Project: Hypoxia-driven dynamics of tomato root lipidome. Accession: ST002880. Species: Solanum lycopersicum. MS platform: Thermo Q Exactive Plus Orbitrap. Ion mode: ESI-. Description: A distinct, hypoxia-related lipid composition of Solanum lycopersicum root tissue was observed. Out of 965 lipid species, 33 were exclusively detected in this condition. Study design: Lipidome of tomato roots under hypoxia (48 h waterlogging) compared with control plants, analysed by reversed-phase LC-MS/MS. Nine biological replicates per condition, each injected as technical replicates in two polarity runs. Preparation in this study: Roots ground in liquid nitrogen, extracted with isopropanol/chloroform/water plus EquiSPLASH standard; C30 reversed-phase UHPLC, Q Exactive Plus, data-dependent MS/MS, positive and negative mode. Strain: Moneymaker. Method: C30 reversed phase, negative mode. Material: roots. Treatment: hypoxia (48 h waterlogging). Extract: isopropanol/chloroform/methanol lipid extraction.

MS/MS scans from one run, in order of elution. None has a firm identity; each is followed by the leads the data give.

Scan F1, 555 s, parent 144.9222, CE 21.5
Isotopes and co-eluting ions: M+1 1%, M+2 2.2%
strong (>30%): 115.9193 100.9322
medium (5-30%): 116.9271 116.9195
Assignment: Reads as inorganic or metal-containing ion.

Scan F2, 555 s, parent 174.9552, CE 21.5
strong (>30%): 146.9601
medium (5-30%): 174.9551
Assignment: Reads as inorganic or metal-containing ion.

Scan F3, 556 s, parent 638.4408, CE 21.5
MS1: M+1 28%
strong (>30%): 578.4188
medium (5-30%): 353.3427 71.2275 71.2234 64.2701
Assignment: Ion formula C32H65NO9P-; adduct and structure open. Class: Glycerophospholipids.
Assigned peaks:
353.3427 C23H45O2-
578.4188 C30H61NO7P- loss of C2H4O2

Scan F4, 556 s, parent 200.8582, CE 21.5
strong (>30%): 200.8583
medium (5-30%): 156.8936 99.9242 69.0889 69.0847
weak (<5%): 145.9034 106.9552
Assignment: Reads as inorganic or metal-containing ion. A better scan would help confirm this.

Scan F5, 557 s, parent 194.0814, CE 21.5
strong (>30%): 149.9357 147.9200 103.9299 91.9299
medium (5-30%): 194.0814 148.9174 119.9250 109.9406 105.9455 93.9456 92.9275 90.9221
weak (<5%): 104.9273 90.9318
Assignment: Reads as inorganic or metal-containing ion. The spectrum may be mixed.

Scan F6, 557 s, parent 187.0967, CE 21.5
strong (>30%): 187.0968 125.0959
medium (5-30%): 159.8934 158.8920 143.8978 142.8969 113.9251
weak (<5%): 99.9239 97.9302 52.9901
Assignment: Reads as inorganic or metal-containing ion. A better scan would help confirm this.

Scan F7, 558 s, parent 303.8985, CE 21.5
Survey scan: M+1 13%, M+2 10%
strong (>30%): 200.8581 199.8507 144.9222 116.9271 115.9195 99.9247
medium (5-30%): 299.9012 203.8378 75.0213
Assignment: Reads as inorganic or metal-containing ion.

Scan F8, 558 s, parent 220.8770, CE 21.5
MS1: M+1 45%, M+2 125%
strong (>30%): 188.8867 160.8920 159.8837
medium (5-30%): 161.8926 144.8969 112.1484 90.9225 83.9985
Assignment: Reads as inorganic or metal-containing ion.

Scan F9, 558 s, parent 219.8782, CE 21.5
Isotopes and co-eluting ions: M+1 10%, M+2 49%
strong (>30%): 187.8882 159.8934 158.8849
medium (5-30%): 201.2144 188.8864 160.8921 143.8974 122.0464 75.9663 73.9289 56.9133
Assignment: Reads as inorganic or metal-containing ion.

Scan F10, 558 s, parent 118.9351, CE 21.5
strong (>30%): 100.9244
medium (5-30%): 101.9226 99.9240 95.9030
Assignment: Reads as inorganic or metal-containing ion. A better scan would help confirm this. The spectrum may be mixed.

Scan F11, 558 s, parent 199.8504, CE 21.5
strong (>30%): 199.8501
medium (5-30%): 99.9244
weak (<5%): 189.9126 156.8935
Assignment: Reads as inorganic or metal-containing ion. A better scan would help confirm this.

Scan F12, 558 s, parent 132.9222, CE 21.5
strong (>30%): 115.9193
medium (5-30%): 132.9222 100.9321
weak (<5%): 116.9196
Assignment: Reads as inorganic or metal-containing ion. A better scan would help confirm this.

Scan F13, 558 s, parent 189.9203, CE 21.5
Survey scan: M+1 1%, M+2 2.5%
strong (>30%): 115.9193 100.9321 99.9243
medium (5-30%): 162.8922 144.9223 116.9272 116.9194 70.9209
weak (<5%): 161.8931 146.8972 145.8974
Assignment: Reads as inorganic or metal-containing ion.

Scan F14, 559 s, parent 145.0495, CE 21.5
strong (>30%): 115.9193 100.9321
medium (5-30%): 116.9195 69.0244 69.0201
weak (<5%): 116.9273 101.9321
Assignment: Reads as inorganic or metal-containing ion. The spectrum may be mixed.

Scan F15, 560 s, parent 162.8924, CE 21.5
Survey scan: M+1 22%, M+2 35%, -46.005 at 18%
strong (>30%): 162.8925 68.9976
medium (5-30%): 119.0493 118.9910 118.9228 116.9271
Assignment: Reads as inorganic or metal-containing ion. A better scan would help confirm this.
